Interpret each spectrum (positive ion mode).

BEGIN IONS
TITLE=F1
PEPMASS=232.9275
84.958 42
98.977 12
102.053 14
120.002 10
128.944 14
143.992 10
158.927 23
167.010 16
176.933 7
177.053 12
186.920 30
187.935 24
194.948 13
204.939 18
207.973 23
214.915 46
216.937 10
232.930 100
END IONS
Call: Likely inorganic or metal-containing ion. A better scan would help confirm this. (p = 0.75). Observed at 13 s.

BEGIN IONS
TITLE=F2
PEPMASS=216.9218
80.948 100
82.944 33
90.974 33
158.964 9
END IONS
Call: Reads as salt cluster ion (C2O2ClF3Na3+). (p = 0.97). Observed at 14 s.

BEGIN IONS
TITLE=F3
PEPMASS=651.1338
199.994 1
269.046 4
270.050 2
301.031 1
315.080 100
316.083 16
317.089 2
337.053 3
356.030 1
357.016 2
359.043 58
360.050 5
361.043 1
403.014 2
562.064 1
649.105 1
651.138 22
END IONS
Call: Tentative formulas, best first: C30H28NaO15+ 0.13. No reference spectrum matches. Observed at 19 s.

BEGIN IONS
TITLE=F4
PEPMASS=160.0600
86.058 5
88.033 8
114.056 7 C5H8NO2+ loss of CH2O2
132.065 100 C5H10NO3+ loss of CO
160.059 61 precursor
END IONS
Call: Ion formula probably C6H10NO4+. Class: Carboxylic acids and derivatives. May be an in-source fragment. (p = 0.76). Observed at 20 s.

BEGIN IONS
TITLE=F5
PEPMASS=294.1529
114.053 2
132.065 20 C5H10NO3+
133.066 3
160.060 100 C6H10NO4+
161.063 6
247.091 5
258.132 1
276.145 5 C12H22NO6+ loss of H2O
277.148 1
END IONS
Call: Ion C12H24NO7+, likely [M+H]+ of C12H23NO7; structure open. (p = 0.77). Observed at 26 s.

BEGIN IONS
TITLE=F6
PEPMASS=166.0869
84.960 15
119.017 7
120.080 100 C8H10N+ loss of CH2O2
121.086 9
121.931 6
140.023 10
166.088 84 precursor
END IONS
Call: Ion C9H12NO2+, likely [M+H]+ of C9H11NO2; structure open. A better scan would help confirm this. (p = 0.89). Observed at 35 s.
Candidates for C9H11NO2 [M+H]+, with the chance of each: Phenylalanine, NC(Cc1ccccc1)C(=O)O (32%); not listed (68%)

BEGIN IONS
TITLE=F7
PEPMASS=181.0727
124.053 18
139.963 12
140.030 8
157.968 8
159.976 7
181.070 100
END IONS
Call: Ion formula probably C7H9N4O2+. A better scan would help confirm this. Observed at 107 s.

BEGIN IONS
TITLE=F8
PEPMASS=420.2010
83.048 1 C5H7O+
85.026 2
151.036 1
157.065 2 C11H9O+
160.084 1
199.115 4
200.118 1
201.125 7 C14H17O+
202.131 2
227.125 1 C12H19O4+
227.140 1 C16H19O+
244.171 16 C16H22NO+
245.180 3
302.867 1
350.891 1
357.975 1
416.072 1
420.202 100 precursor
END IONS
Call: Tentatively O=C(O)C1OC(Oc2ccc3c(c2)C24CCCCC2C(C3)NCC4)C(O)C(O)C1O or a related isomer (C22H29NO7, [M+H]+). A better scan would help confirm this. (p = 0.52). Observed at 131 s.
Candidates for C22H29NO7 [M+H]+, with the chance of each: O=C(O)C1OC(Oc2ccc3c(c2)C24CCCCC2C(C3)NCC4)C(O)C(O)C1O (52%); not listed (48%)

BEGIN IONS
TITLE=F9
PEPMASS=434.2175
199.113 1 C14H15O+
201.129 3 C14H17O+
258.144 1
258.185 27 C17H24NO+
259.188 6
434.218 100 precursor
END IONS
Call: Tentatively dextrorphan O-glucuronide, CN1CCC23CCCCC2C1Cc1ccc(OC2OC(C(=O)O)C(O)C(O)C2O)cc13 or a related isomer (C23H31NO7, [M+H]+). (p = 0.68). Observed at 131 s.
Candidates for C23H31NO7 [M+H]+, with the chance of each: dextrorphan O-glucuronide, CN1CCC23CCCCC2C1Cc1ccc(OC2OC(C(=O)O)C(O)C(O)C2O)cc13 (68%); C[N+]1(C2OC(C(=O)[O-])C(O)C(O)C2O)CCC23CCCCC2C1Cc1ccc(O)cc13 (in silico) (3%); not listed (29%)

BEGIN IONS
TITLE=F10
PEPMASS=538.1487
136.076 12 C8H10NO+
137.079 6
150.090 9 C9H12NO+
151.100 25
152.100 5
168.102 45 C9H14NO2+
181.052 7 C6H13O4S+
195.023 7
198.058 100 C9H12NO2S+
199.059 14
200.056 15
232.037 6
341.099 14
413.144 6 C19H25O10+
414.946 6
416.867 6
433.090 5
538.154 10
END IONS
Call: Ion formula probably C23H28N3O10S+. (p = 0.58). Observed at 132 s.

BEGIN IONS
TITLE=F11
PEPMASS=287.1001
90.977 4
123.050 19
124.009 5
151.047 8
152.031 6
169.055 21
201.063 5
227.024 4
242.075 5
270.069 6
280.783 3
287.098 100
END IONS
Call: Composition C13H16N2NaO4+; not identified further. A better scan would help confirm this. Observed at 133 s.

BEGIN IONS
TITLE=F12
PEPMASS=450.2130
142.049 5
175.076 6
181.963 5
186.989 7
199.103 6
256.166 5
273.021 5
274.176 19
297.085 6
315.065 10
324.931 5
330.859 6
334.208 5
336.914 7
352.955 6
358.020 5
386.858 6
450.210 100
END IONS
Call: Ion formula probably C23H32NO8+. A better scan would help confirm this. Observed at 136 s.

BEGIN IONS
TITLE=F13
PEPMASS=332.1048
106.087 5 C4H12NO2+
108.085 7
121.086 5
136.077 24 C8H10NO+
150.090 5 C9H12NO+
151.102 34
152.104 9
165.016 6
168.097 15
169.108 6
180.044 10
198.059 100 C9H12NO2S+
199.056 6 C13H11S+
215.922 7
266.908 6
270.883 8
323.941 6
330.106 8
END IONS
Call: Tentatively COc1c(C)cnc(CS(=O)c2nc3ccc(O)cc3[nH]2)c1C (C16H17N3O3S, [M+H]+). A better scan would help confirm this. (p = 0.60). Observed at 144 s.
Candidates for C16H17N3O3S [M+H]+, with the chance of each: COc1c(C)cnc(CS(=O)c2nc3ccc(O)cc3[nH]2)c1C (60%); not listed (40%)

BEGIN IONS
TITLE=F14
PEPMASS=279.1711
80.947 7
86.095 100 C5H12N+
87.099 10
120.080 7 C8H10N+
166.083 19
167.089 5
257.880 6
279.172 31 precursor
END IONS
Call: Ion C15H23N2O3+, likely [M+H]+ of C15H22N2O3; structure open. A better scan would help confirm this. (p = 0.76). Observed at 153 s.
Candidates for C15H22N2O3 [M+H]+, with the chance of each: H-Leu-Phe-OH, CC(C)CC(N)C(=O)NC(Cc1ccccc1)C(=O)O (22%); not listed (78%)

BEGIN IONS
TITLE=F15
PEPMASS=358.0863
121.087 4
147.060 4
150.052 3 C3H8N3O4+
162.048 4
167.100 4
184.097 5
193.062 4
196.038 8
214.049 10 C12H8NO3+
231.100 4 C14H15O3+
251.069 3 C16H11O3+
299.099 14 C16H15N2O4+ loss of CHNS
310.082 7 C16H12N3O4+ loss of CH4S
325.095 4
326.128 7
329.241 4
344.068 4 C16H14N3O4S+ loss of CH2
358.085 100 precursor
END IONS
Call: Ion formula probably C17H16N3O4S+. A better scan would help confirm this. (p = 0.72). Observed at 156 s.
Candidates for C17H17N3O5S [M+H-H2O]+, with the chance of each: COc1ccc2nc(S(=O)Cc3ncc(C(=O)O)c(OC)c3C)[nH]c2c1 (30%); not listed (70%)

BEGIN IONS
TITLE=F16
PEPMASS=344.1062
119.086 3 C9H11+
134.041 3
135.000 4
147.053 4 C8H7N2O+
149.069 5 C8H9N2O+
179.023 3
196.036 7
198.062 8
211.084 6 C13H11N2O+
231.190 3
270.072 3
285.126 5 C16H17N2O3+ loss of CHNS
286.058 5
296.099 3 C16H14N3O3+ loss of CH4S
310.055 5
311.064 6
330.080 3
344.104 100 precursor
END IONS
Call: Ion formula probably C17H18N3O3S+. This ion alone may not settle the call. (p = 0.57). Observed at 158 s.

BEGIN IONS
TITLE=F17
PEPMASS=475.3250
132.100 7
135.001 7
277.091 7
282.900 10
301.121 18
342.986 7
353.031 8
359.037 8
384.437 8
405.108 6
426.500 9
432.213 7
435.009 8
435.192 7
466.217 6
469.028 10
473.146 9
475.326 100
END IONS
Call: Ion formula probably C24H44N4NaO4+. This ion alone may not settle the call. Observed at 163 s.

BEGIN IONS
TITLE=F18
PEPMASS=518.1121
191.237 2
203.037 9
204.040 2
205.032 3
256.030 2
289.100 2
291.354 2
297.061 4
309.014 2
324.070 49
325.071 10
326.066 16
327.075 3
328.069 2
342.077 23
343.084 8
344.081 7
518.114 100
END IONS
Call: Tentatively 1-hydroxymidazolam beta-glucuronide, O=C(O)C1OC(OCc2ncc3n2-c2ccc(Cl)cc2C(c2ccccc2F)=NC3)C(O)C(O)C1O or a related isomer (C24H21ClFN3O7, [M+H]+). Class: Benzodiazepines. (p = 0.64). Observed at 170 s.
Candidates for C24H21ClFN3O7 [M+H]+, with the chance of each: 1-hydroxymidazolam beta-glucuronide, O=C(O)C1OC(OCc2ncc3n2-c2ccc(Cl)cc2C(c2ccccc2F)=NC3)C(O)C(O)C1O (64%); 4-hydroxymidazolam beta-glucuronide, Cc1ncc2n1-c1ccc(Cl)cc1C(c1ccccc1F)=NC2OC1OC(C(=O)O)C(O)C(O)C1O (5%); not listed (31%)

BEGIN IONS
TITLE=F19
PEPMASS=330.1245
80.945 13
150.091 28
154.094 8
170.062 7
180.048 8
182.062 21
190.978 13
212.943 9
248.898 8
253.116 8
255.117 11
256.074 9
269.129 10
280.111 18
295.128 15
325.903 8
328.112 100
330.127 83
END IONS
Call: Ion formula probably C17H20N3O2S+. A better scan would help confirm this. Observed at 177 s.

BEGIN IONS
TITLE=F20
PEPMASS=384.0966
82.944 8
140.066 7
145.020 5 C2H6N2NaO4+
171.055 10
188.073 7
190.086 8 C11H12NO2+
191.078 6 C8H12N2NaO2+
217.003 5
226.947 4
241.080 10
247.069 5
290.214 5
318.951 6
320.136 26 C17H19N3NaO2+ loss of O2S
341.252 4
351.018 10
354.102 7
384.102 100 precursor
END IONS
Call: Tentatively Omeprazole sulfone, COc1ccc2nc(S(=O)(=O)Cc3ncc(C)c(OC)c3C)[nH]c2c1 (C17H19N3O4S, [M+Na]+). This ion alone may not settle the call. (p = 0.52). Observed at 182 s.

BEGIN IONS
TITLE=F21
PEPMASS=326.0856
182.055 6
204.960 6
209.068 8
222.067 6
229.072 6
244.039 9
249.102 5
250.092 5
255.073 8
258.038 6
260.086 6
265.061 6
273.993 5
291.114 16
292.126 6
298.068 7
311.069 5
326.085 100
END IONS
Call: [M+H]+ of C18H13ClFN3, probably Midazolam, Cc1ncc2n1-c1ccc(Cl)cc1C(c1ccccc1F)=NC2. Observed at 184 s.

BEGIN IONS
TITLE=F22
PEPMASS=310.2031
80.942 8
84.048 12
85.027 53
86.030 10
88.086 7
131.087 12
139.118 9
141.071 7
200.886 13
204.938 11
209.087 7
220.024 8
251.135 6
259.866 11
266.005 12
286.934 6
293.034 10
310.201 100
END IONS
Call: Composition C17H28NO4+; not identified further. A better scan would help confirm this. Observed at 187 s.

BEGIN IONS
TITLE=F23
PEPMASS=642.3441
165.082 21
195.945 19
207.043 21
220.226 22
337.252 36 C24H33O+
345.017 21
395.195 26
405.116 20
412.288 20
413.288 49
416.853 21
430.289 100
431.298 22
449.308 49
450.308 20
466.313 31 C26H44NO6+
467.318 41
533.058 19
END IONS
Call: Ion formula probably C32H52NO12+. A better scan would help confirm this. (p = 0.72). Observed at 191 s.
Candidates for C32H51NO12 [M+H]+, with the chance of each: CC(CCC(=O)NCC(=O)O)C1CCC2C3C(O)CC4CC(OC5OC(C(=O)O)C(O)C(O)C5O)CCC4(C)C3CC(O)C12C (24%); CC(CCC(=O)NCC(=O)O)C1CCC2C3CCC4CC(OC5OC(C(=O)O)C(O)C(O)C5O)CC(O)C4(C)C3CC(O)C12C (4%); not listed (72%)

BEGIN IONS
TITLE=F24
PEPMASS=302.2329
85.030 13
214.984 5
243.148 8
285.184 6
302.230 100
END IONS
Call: Composition C16H32NO4+; not identified further. A better scan would help confirm this. Observed at 192 s.

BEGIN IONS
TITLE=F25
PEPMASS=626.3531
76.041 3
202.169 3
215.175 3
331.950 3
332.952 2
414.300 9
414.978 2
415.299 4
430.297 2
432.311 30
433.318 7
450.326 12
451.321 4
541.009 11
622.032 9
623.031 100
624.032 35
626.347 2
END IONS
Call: Ion C32H52NO11+, likely [M+H]+ of C32H51NO11; structure open. Much of the strong signal is not assigned to this ion. Observed at 207 s.

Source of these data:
Organism: Homo sapiens
Instrument: maXis
Preparation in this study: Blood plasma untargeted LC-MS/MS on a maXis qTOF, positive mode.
Material: blood plasma
Time: 120 min after dosing
Treatment: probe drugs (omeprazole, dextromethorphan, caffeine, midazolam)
Method: LC-MS/MS positive mode maXis
Clinical group: before antibiotics
Title: INN - Drug Metabolism Blood
